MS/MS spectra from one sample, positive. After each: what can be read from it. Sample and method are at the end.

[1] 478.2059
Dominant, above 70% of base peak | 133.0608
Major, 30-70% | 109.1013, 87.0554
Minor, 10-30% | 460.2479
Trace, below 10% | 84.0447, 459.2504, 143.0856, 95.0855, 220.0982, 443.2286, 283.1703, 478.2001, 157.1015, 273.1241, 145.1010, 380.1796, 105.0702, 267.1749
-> Fragments with one fitting formula: 157.1015 C12H13+, 143.0856 C11H11+, 109.1013 C8H13+, 105.0702 C8H9+, 95.0855 C7H11+, 87.0554 C3H7N2O+, 84.0447 C4H6NO+. Elutes at 142 s.

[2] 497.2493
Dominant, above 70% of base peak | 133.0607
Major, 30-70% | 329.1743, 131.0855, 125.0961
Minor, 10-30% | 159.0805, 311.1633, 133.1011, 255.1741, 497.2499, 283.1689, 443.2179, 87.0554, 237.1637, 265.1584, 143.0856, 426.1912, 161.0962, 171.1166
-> Precursor loses 3 H2O to 443.2179. Fragments with one fitting formula: 171.1166 C13H15+, 143.0856 C11H11+, 133.1011 C10H13+, 125.0961 C8H13O+, 87.0554 C3H7N2O+. Ranked ion formulas (unconfirmed): C24H37N2O9+ (score 0.34, explains 95%). Elutes at 138 s.

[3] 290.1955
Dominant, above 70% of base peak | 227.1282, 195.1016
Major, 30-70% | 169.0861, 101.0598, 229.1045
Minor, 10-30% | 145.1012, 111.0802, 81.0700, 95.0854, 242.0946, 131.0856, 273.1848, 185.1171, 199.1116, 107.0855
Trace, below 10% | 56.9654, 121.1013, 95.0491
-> Ion formula probably C14H28NO5+. Elutes at 150 s.
Annotated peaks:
81.0700 C6H9+
95.0491 C6H7O+
95.0854 C7H11+
101.0598 C5H9O2+
107.0855 C8H11+
111.0802 C7H11O+
121.1013 C9H13+
185.1171 C10H17O3+
195.1016 C11H15O3+ (loss of C3H13NO2)
227.1282 C12H19O4+ (loss of C2H9NO)

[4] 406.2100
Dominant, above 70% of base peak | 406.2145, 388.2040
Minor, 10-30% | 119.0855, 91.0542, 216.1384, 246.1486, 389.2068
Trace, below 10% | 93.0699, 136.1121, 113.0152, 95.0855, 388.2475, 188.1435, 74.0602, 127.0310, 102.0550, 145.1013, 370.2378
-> Fragments with one fitting formula: 136.1121 C9H14N+, 119.0855 C9H11+, 102.0550 C4H8NO2+, 95.0855 C7H11+, 93.0699 C7H9+, 91.0542 C7H7+, 74.0602 C3H8NO+. Commonly read as 91.0542 (benzyl or tropylium), though other structures fit. Elutes at 145 s.

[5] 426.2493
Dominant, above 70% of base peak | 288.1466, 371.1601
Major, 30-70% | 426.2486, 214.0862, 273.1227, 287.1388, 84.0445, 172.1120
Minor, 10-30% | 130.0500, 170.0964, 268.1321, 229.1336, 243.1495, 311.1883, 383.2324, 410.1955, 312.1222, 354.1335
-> Ion formula probably C22H36NO7+. A better scan would help confirm this. Elutes at 150 s.

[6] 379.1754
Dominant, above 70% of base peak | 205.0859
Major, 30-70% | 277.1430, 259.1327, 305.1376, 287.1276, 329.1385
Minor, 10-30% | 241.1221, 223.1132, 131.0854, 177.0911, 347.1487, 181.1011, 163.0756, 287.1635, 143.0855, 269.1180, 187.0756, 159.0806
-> Likely formula C20H26O7 ([M+H]+, ion C20H27O7+). Elutes at 153 s.
Annotated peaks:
143.0855 C11H11+
159.0806 C11H11O+
163.0756 C10H11O2+
177.0911 C11H13O2+
181.1011 C14H13+
187.0756 C12H11O2+
205.0859 C12H13O3+
241.1221 C16H17O2+
259.1327 C16H19O3+
269.1180 C17H17O3+
277.1430 C16H21O4+
287.1276 C17H19O4+ (loss of C3H8O3)
287.1635 C18H23O3+ (loss of C2H4O4)
305.1376 C17H21O5+ (loss of C3H6O2)
329.1385 C19H21O5+ (loss of CH6O2)
347.1487 C19H23O6+ (loss of CH4O)
Chance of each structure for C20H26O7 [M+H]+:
COC(=O)CC1OC(=O)C=C2C3(C)CCCC(C)(C(C)=O)C3C(O)C3OC213, p=0.16
Abybetaomicin L, COC1C2C(O)C3OC45C(=C(O)C(C)CC(C)C(=O)C14)C(=O)OC25CC3C, p=0.07
Chaparrinone, CC1=CC(=O)C(O)C2(C)C1CC1OC(=O)CC3C(C)C(O)C4(O)OCC13C42, p=0.04
C=C(C)C1CC(=O)CC2OC(C)(CC2=O)CC2OC(=O)C3(OC23)C(OC)C1 (in silico), p=0.03
something else, p=0.70

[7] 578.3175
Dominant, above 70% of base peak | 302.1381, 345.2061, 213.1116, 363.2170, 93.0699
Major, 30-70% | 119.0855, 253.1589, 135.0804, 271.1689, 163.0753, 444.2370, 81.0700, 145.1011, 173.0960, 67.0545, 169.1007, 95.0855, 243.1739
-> Ion formula probably C27H48NO12+. Elutes at 149 s.
Annotated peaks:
67.0545 C5H7+
81.0700 C6H9+
93.0699 C7H9+
95.0855 C7H11+
119.0855 C9H11+
135.0804 C9H11O+
163.0753 C10H11O2+
169.1007 C13H13+
173.0960 C12H13O+
213.1116 C11H17O4+
243.1739 C17H23O+
253.1589 C18H21O+
271.1689 C18H23O2+
302.1381 C17H20NO4+
444.2370 C25H34NO6+

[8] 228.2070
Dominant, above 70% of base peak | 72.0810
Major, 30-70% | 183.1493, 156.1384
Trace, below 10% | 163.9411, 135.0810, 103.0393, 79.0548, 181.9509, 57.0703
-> Ion formula probably C12H26N3O+. Elutes at 151 s.
Annotated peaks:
57.0703 C4H9+
72.0810 C4H10N+
79.0548 C6H7+
156.1384 C9H18NO+ (loss of C3H8N2)
183.1493 C10H19N2O+ (loss of C2H7N)

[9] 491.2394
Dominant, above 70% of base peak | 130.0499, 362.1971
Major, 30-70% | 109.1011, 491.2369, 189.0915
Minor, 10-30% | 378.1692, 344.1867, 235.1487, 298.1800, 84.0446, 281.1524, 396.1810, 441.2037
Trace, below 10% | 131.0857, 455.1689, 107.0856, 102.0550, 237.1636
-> Precursor loses C5H7NO3 to 362.1971. Fragments with one fitting formula: 130.0499 C5H8NO3+, 109.1011 C8H13+, 107.0856 C8H11+, 102.0550 C4H8NO2+, 84.0446 C4H6NO+. Elutes at 140 s.

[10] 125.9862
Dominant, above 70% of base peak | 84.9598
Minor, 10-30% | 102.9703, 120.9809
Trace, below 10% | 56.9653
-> Probably not a sample metabolite as such: calcium adduct ion, CaC3H4NO2+. Elutes at 139 s.

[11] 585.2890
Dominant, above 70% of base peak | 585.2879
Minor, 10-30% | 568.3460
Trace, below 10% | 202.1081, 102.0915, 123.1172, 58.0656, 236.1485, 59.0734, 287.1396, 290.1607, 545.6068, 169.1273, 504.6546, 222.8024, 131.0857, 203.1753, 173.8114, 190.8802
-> Ion formula probably C24H50KO13+. A better scan would help confirm this. Elutes at 137 s.

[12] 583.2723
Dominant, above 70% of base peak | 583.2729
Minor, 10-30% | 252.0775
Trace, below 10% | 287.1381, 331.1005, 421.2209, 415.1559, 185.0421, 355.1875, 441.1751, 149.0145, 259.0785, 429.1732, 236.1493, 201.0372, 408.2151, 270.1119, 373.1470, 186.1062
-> Ion formula probably C27H44NaO12+. Elutes at 147 s.
Annotated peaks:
185.0421 C6H10NaO5+
201.0372 C6H10NaO6+
252.0775 C16H12O3+•
259.0785 C9H16NaO7+
331.1005 C12H20NaO9+
355.1875 C20H28NaO4+
373.1470 C15H26NaO9+
408.2151 C22H32O7+•
415.1559 C17H28NaO10+
421.2209 C21H34NaO7+
429.1732 C18H30NaO10+
583.2729 C27H44NaO12+ (precursor)

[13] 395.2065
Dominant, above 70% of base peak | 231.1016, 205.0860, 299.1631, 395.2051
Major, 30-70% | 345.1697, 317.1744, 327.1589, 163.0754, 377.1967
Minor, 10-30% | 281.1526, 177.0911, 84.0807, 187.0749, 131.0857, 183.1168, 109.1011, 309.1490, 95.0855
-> Precursor loses H2O to 377.1967. Fragments with one fitting formula: 109.1011 C8H13+, 95.0855 C7H11+, 84.0807 C5H10N+. Commonly read as 84.0807 (lysine or pipecolate immonium), though other structures fit. Ranked ion formulas (unconfirmed): C22H27N4O3+ (score 0.33, explains 100%). Elutes at 149 s.

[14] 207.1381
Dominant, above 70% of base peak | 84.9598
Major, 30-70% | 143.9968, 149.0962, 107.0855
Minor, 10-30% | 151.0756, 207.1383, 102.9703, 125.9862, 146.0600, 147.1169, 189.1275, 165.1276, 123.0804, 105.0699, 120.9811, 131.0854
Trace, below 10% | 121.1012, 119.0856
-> Composition C13H19O2+; not identified further. Some main peaks are unassigned, so the spectrum may be mixed. Elutes at 140 s.

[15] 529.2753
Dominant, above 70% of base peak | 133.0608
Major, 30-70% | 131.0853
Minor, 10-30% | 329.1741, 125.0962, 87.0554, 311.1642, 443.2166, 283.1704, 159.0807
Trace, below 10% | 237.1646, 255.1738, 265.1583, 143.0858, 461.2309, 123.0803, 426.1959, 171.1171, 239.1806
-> Fragments with one fitting formula: 143.0858 C11H11+, 125.0962 C8H13O+, 123.0803 C8H11O+, 87.0554 C3H7N2O+. Elutes at 137 s.

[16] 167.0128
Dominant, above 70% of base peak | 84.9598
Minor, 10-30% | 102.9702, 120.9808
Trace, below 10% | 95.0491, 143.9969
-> Reads as inorganic or metal-containing ion. Elutes at 151 s.

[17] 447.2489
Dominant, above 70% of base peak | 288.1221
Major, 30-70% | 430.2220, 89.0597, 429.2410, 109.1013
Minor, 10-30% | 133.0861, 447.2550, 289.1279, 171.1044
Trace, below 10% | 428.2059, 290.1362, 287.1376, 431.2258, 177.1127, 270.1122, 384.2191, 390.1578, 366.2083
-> Precursor loses NH3 to 430.2220. Ranked ion formulas (unconfirmed): C24H35N2O6+ (score 0.74, explains 67%). Under C24H35N2O6+: fragment formulas: 430.2220 C24H32NO6+, 288.1221 C16H18NO4+, 270.1122 C16H16NO3+, 109.1013 C8H13+. Elutes at 142 s.

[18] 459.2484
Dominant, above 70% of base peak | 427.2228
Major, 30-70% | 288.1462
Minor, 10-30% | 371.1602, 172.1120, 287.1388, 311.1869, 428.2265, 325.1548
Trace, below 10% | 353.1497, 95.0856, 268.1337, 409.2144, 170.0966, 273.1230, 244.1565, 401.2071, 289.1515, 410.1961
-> Precursor loses CH4O to 427.2228. Fragments with one fitting formula: 172.1120 C12H14N+, 170.0966 C12H12N+, 95.0856 C7H11+. Ranked ion formulas (unconfirmed): C25H35N2O6+ (score 0.37, explains 84%). Elutes at 150 s.

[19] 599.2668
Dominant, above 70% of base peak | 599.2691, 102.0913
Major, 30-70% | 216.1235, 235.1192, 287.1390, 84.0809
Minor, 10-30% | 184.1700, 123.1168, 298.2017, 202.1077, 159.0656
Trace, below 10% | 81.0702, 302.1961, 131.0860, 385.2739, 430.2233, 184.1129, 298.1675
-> Fragments with one fitting formula: 123.1168 C9H15+, 102.0913 C5H12NO+, 84.0809 C5H10N+, 81.0702 C6H9+. Commonly read as 84.0809 (lysine or pipecolate immonium), though other structures fit. Elutes at 143 s.

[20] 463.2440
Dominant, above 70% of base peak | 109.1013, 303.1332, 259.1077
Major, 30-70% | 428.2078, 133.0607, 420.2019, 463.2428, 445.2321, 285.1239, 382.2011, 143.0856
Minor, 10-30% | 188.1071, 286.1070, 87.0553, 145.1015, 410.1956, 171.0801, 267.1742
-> Ion formula probably C24H35N2O7+. Elutes at 143 s.
Annotated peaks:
87.0553 C3H7N2O+
109.1013 C8H13+
133.0607 C4H9N2O3+
143.0856 C11H11+
171.0801 C12H11O+
188.1071 C12H14NO+
259.1077 C14H15N2O3+
267.1742 C19H23O+
285.1239 C16H17N2O3+
286.1070 C16H16NO4+
303.1332 C16H19N2O4+
382.2011 C23H28NO4+ (loss of CH7NO3)
410.1956 C24H28NO5+ (loss of 2 H2O + NH3)
420.2019 C22H30NO7+ (loss of C2H5N)
428.2078 C24H30NO6+ (loss of H2O + NH3)
445.2321 C24H33N2O6+ (loss of H2O)
463.2428 C24H35N2O7+ (precursor)

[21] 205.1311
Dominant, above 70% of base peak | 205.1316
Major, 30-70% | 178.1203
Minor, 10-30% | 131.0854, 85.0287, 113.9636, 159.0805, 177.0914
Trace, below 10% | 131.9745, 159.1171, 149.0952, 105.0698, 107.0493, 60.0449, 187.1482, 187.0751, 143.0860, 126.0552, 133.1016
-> Ion formula probably C10H18N2NaO+. A better scan would help confirm this. Elutes at 152 s.
Annotated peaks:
60.0449 C2H6NO+
105.0698 C8H9+
107.0493 C7H7O+ (loss of C3H11N2Na)
133.1016 C10H13+ (loss of H5N2NaO)
149.0952 C10H13O+ (loss of H5N2Na)
178.1203 C9H17NNaO+ (loss of HCN)
205.1316 C10H18N2NaO+ (precursor)

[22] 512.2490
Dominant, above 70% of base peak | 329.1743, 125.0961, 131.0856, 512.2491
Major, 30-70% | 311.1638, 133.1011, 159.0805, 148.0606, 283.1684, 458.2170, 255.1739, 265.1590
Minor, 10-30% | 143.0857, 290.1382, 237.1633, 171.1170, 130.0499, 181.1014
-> Ion formula probably C25H38NO10+. Elutes at 142 s.
Annotated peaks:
125.0961 C8H13O+
130.0499 C5H8NO3+
133.1011 C10H13+
143.0857 C11H11+
148.0606 C5H10NO4+
159.0805 C11H11O+
171.1170 C13H15+
181.1014 C14H13+
237.1633 C18H21+
255.1739 C18H23O+
265.1590 C19H21O+
283.1684 C19H23O2+
290.1382 C16H20NO4+
329.1743 C20H25O4+
458.2170 C25H32NO7+ (loss of 3 H2O)
512.2491 C25H38NO10+ (precursor)

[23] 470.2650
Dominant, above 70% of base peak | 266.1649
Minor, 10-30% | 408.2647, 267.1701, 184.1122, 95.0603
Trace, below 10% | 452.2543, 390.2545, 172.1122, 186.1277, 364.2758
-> Fragments with one fitting formula: 172.1122 C12H14N+, 95.0603 C5H7N2+. Ranked ion formulas (unconfirmed): C26H36N3O5+ (score 0.43, explains 94%). Elutes at 148 s.

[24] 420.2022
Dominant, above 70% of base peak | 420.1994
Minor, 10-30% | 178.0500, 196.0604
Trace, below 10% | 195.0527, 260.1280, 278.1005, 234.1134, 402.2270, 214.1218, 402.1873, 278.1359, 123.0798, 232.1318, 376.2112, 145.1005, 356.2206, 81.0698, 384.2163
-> Fragments with one fitting formula: 81.0698 C6H9+. Ranked ion formulas (unconfirmed): C22H30NO7+ (score 0.14, explains 76%). Elutes at 141 s.

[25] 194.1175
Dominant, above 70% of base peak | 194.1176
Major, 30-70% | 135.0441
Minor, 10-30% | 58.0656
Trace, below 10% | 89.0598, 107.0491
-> Likely formula C11H16NO2 ([M]+, ion C11H16NO2+). Elutes at 144 s.
Annotated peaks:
58.0656 C3H8N+
107.0491 C7H7O+ (loss of C4H9NO)
135.0441 C8H7O2+ (loss of C3H9N)
194.1176 C11H16NO2+ (precursor)
Chance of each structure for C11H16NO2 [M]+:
(4-carboxyphenyl)methyl-trimethylazanium, C[N+](C)(C)Cc1ccc(C(=O)O)cc1, p=0.57
(3-carboxyphenyl)methyl-trimethylazanium, C[N+](C)(C)Cc1cccc(C(=O)O)c1, p=0.06
something else, p=0.37

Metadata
Source given for the study: environmental samples
Acquired on: Q Exactive
Preparation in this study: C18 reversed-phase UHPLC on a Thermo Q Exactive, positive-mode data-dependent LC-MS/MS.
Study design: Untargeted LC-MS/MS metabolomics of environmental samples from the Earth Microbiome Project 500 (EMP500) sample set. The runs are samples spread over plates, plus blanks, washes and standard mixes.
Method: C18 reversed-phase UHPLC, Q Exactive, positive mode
Dataset: EMP 500 Metabolomics
Tags: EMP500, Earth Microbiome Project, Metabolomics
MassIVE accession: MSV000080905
